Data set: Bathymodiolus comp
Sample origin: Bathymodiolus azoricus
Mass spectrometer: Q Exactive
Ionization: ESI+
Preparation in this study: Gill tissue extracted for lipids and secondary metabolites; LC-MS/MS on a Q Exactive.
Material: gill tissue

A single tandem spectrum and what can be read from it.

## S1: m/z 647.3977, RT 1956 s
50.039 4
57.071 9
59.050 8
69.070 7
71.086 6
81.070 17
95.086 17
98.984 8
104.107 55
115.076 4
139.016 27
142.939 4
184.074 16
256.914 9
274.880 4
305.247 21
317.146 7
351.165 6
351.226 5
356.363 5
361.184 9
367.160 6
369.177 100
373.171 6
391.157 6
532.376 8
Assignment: Small ions: 104.107 C5H14NO+, 95.086 C7H11+, 81.070 C6H9+, 71.086 C5H11+, 69.070 C5H9+, 59.050 C3H7O+, 57.071 C4H9+.
